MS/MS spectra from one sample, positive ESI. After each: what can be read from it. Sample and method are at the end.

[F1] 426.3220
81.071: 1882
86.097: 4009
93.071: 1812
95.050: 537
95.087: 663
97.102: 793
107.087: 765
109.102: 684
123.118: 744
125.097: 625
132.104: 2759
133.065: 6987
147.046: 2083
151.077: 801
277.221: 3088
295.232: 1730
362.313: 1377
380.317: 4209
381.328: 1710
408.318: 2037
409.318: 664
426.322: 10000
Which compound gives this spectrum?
Precursor loses CH2O2 to 380.317. C24H44NO5+; most likely C24H43NO5 as [M+H]+. No structure assigned. Estimated probability 0.78. Eluted at 4.4 min.

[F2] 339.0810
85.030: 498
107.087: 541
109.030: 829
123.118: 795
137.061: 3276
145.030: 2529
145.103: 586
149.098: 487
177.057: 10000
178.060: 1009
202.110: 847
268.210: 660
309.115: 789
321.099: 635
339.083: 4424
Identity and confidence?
Low-mass fragments fit 123.118 C9H15+, 107.087 C8H11+. No formula scored well. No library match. Eluted at 3.8 min.

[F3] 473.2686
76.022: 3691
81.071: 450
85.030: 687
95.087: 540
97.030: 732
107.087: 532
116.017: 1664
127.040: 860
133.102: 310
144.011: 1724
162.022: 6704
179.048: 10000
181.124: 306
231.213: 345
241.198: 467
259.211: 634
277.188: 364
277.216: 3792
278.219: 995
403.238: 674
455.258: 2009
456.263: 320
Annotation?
Main product ions: 455.258 C23H39N2O5S+, 179.048 C5H11N2O3S+, 144.011 C5H6NO2S+, 127.040 C6H7O3+, 116.017 C4H6NOS+, 76.022 C2H6NS+. Tentative composition C23H41N2O6S+. Estimated probability 0.80. Eluted at 3.8 min.

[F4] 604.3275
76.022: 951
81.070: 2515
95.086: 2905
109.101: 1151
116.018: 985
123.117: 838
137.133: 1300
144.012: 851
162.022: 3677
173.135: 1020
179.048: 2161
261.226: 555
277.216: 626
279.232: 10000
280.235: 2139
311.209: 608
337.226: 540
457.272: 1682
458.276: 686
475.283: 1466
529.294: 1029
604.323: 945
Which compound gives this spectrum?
Low-mass fragments fit 137.133 C10H17+, 95.086 C7H11+, 81.070 C6H9+. No formula scored well. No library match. Eluted at 3.7 min.

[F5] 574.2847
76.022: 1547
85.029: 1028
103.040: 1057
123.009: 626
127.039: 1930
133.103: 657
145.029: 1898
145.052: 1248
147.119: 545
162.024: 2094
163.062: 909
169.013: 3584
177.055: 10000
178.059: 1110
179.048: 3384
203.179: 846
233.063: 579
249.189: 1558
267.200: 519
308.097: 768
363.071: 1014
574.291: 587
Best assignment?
Low-mass fragments fit 103.040 C4H7O3+, 85.029 C4H5O2+. No formula scored well. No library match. Eluted at 3.4 min.

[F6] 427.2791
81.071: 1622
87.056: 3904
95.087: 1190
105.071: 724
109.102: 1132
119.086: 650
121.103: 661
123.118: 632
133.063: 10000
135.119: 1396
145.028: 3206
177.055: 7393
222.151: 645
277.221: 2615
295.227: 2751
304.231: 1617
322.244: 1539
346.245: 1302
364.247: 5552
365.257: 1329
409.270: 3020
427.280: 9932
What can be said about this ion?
Precursor loses H2O to 409.270. Low-mass fragments fit 109.102 C8H13+, 105.071 C8H9+, 87.056 C3H7N2O+. No formula scored well. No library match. Eluted at 3.9 min.

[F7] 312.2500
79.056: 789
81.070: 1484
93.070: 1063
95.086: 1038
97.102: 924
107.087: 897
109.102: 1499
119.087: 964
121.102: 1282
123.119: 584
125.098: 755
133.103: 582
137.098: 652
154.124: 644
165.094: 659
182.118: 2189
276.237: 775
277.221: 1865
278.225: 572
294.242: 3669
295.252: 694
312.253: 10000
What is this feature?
Low-mass fragments fit 109.102 C8H13+, 93.070 C7H9+, 81.070 C6H9+. No formula scored well. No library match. Eluted at 3.9 min.

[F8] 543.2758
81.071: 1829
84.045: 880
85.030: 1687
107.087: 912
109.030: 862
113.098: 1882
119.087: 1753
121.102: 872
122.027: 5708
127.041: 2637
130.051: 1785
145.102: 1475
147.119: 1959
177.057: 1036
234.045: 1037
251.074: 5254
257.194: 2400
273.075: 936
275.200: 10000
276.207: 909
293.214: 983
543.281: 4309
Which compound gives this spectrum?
Low-mass fragments fit 145.102 C11H13+, 121.102 C9H13+, 84.045 C4H6NO+. No formula scored well. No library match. Eluted at 3.7 min.

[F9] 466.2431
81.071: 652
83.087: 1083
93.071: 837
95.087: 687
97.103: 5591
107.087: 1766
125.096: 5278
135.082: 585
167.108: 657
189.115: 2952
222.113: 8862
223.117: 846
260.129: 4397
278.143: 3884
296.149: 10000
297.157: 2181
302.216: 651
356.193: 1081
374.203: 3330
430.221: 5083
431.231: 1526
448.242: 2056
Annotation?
Low-mass fragments fit 107.087 C8H11+, 93.071 C7H9+, 83.087 C6H11+. No formula scored well. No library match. Eluted at 4.0 min.

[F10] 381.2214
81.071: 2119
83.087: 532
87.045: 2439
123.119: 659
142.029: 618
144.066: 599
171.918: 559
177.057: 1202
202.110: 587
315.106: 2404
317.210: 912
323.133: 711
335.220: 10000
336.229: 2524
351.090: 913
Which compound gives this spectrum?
Low-mass fragments fit 144.066 C6H10NO3+, 87.045 C4H7O2+. Formula candidates: C16H33N2O8+, score 0.09. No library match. Eluted at 4.3 min.

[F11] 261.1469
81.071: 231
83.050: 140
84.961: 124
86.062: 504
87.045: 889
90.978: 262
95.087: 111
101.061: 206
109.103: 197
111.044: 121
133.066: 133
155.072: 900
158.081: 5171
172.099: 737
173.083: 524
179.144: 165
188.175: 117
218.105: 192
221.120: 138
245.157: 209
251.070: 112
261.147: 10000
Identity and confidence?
Composition C14H22NaO3+; not identified further. This ion alone may not settle the call. Eluted at 4.4 min.

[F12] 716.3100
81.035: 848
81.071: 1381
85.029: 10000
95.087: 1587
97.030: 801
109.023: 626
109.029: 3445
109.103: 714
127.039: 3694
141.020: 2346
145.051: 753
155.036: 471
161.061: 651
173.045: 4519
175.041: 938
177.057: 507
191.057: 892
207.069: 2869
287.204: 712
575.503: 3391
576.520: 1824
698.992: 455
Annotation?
Low-mass fragments fit 95.087 C7H11+, 85.029 C4H5O2+, 81.071 C6H9+. No formula scored well. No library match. Eluted at 3.4 min.

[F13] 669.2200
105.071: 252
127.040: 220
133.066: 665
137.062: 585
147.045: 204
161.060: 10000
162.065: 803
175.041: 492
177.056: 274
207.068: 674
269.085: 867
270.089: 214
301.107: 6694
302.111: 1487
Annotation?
Fragment formulas: 301.107 C17H17O5+, 161.060 C10H9O2+. Tentative composition C34H37O14+. Estimated probability 0.51. Eluted at 3.7 min.

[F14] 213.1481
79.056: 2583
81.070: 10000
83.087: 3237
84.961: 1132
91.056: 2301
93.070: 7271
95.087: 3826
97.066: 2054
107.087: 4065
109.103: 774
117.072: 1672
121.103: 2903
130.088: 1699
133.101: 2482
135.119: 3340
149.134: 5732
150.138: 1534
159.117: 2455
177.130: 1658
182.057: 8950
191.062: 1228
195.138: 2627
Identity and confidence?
Precursor loses H2O to 195.138, 3 H2O to 159.117. Composition C12H21O3+; not identified further. This ion alone may not settle the call. Some main peaks are unassigned, so the spectrum may be mixed. Eluted at 3.9 min.

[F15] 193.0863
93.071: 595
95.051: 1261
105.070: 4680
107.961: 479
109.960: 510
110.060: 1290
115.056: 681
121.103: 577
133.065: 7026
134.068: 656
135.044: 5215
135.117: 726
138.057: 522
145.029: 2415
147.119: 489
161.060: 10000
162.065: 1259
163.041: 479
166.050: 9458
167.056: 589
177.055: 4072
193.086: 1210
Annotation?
Precursor loses CH4O to 161.060, C2H4O2 to 133.065. Tentative composition C11H13O3+. The call may need more than this one scan. Estimated probability 0.56. Eluted at 3.4 min.
Chance of each structure for C11H14O4 [M+H-H2O]+: Sinapyl alcohol, COc1cc(C=CCO)cc(OC)c1O (0.20); other (0.80)

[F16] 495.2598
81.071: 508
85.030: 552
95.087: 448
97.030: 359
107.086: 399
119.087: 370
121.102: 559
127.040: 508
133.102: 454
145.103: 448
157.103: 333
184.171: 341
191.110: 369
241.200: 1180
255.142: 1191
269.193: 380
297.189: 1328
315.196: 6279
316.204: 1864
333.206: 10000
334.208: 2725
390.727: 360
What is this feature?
C26H39O9+; most likely C26H38O9 as [M+H]+. No structure assigned. Estimated probability 0.72. Eluted at 3.7 min.
Chance of each structure for C26H38O9 [M+H]+: C=C1C(=O)C23CCC4C(C)(C(=O)OC5OC(CO)C(O)C(O)C5O)CCCC4(C)C2(O)CCC1C3 (0.10); other (0.90)

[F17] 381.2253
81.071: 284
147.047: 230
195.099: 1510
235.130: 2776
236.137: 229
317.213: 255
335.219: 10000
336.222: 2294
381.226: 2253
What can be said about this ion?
Formula candidates: C19H34NaO6+, score 0.25; C16H33N2O8+, score 0.09. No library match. Eluted at 4.5 min.

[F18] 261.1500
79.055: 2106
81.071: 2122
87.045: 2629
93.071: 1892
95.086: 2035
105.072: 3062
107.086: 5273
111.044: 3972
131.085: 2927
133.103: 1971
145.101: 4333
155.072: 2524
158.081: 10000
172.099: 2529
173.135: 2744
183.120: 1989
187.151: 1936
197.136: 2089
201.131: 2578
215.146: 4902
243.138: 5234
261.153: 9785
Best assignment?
Precursor loses CH2O2 to 215.146, C2H4O2 to 201.131, CH2O2 + H2O to 197.136, C2H2O3 to 187.151. Low-mass fragments fit 145.101 C11H13+, 131.085 C10H11+, 107.086 C8H11+. No formula scored well. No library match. Eluted at 3.8 min.

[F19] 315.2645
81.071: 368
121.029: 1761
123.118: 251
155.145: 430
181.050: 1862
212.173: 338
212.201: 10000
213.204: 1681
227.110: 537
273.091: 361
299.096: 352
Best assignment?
Formula candidates: C17H35N2O3+, score 0.43. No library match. Eluted at 3.7 min.

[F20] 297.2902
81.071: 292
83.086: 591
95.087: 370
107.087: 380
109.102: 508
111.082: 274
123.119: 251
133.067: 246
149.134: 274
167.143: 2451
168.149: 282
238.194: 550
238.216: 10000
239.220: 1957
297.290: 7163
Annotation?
Low-mass fragments fit 109.102 C8H13+, 83.086 C6H11+. Formula candidates: C18H37N2O+, score 0.67. Top candidate: [M+H]+ of C18H36N2O. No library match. Eluted at 3.9 min.

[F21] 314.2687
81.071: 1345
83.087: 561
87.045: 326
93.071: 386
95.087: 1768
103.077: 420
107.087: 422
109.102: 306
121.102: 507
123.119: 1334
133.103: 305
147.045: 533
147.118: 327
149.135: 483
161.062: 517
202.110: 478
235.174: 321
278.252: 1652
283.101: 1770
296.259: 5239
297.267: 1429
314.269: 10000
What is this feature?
Precursor loses H2O to 296.259. Main product ions: 296.259 C18H34NO2+, 121.102 C9H13+, 107.087 C8H11+, 103.077 C5H11O2+, 93.071 C7H9+, 83.087 C6H11+. C18H36NO3+; most likely C18H35NO3 as [M+H]+. No structure assigned. Eluted at 4.0 min.

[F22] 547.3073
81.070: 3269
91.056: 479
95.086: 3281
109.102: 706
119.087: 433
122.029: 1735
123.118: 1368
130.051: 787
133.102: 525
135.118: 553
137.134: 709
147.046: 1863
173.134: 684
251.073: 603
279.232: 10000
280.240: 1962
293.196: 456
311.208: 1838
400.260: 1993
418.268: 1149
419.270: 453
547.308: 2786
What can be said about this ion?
Precursor loses C5H7NO3 to 418.268. Low-mass fragments fit 109.102 C8H13+, 95.086 C7H11+, 81.070 C6H9+. No formula scored well. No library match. Eluted at 3.8 min.

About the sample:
Sample origin: Zea mays
Mass spectrometer: Q-Exactive
Method: Q-Exactive LC-MS/MS
Health: healthy
Project: 3D-Maize I
